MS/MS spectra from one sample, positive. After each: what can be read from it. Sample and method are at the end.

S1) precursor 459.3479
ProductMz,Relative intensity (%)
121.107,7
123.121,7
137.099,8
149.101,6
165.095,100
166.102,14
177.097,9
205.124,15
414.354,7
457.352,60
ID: Composition C29H47O4+; not identified further. This scan alone may not settle the call. Some main peaks are unassigned, so the spectrum may be mixed. Eluted at 484 s.

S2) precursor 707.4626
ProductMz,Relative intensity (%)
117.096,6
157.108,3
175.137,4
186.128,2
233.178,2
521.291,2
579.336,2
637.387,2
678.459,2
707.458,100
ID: Tentative composition C34H68NaO13+. This scan alone may not settle the call. Eluted at 486 s.

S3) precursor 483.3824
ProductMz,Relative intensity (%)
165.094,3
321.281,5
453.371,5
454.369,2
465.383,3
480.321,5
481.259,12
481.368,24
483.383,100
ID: Tentative composition C30H52NaO3+. This scan alone may not settle the call. Eluted at 487 s.

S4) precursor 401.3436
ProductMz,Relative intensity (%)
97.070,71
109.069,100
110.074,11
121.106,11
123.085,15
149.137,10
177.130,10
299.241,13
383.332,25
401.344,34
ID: Ion C27H45O2+, likely [M+H]+ of C27H44O2; structure open. Some main peaks are unassigned, so the spectrum may be mixed. Eluted at 489 s.

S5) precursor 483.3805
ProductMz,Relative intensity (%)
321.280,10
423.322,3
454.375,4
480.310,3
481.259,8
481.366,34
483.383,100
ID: Tentative composition C30H52NaO3+. This scan alone may not settle the call. Eluted at 489 s.

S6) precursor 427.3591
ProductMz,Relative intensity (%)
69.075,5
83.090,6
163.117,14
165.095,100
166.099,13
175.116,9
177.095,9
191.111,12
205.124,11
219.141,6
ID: Tentative composition C29H47O2+. This scan alone may not settle the call. Some main peaks are unassigned, so the spectrum may be mixed. Eluted at 493 s.

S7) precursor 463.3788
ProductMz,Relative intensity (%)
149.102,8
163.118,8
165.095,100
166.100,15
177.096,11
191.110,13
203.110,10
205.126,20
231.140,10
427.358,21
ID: Tentative composition C29H51O4+. Another ion of the same compound would help confirm this. Some main peaks are unassigned, so the spectrum may be mixed. Eluted at 498 s.

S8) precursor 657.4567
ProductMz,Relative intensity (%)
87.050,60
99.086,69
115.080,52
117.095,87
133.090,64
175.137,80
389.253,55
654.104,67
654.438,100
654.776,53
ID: Tentative composition C34H66NaO10+. This spectrum alone may not be enough to confirm it. Some main peaks are unassigned, so the spectrum may be mixed. Eluted at 569 s.

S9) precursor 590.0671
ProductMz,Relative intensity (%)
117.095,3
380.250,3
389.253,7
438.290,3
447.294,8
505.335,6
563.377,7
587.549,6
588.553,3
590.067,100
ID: Likely inorganic or metal-containing ion. This scan alone may not settle the call. Confidence 0.77. Eluted at 602 s.

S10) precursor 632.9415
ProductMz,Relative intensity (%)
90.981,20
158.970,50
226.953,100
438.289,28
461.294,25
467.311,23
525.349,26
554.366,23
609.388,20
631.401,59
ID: Likely inorganic or metal-containing ion. This scan alone may not settle the call. Confidence 0.64. Eluted at 711 s.

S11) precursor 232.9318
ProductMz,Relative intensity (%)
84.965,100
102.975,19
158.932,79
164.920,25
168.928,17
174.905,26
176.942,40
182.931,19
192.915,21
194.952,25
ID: Likely inorganic or metal-containing ion. Confidence 0.80. Eluted at 750 s.

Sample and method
Sample origin: Mus musculus
MS platform: impact
Latitude and longitude as deposited: 32.84 N, 117.26 W
Infection phase: post
Method: LC-MS C18 positive ESI, maXis Impact
Extract: 50% methanol
Treatment: Trypanosoma cruzi infection (CL+Luc)
Health: Chagas disease (infected)
Time: day 3 post-infection
Material: feces
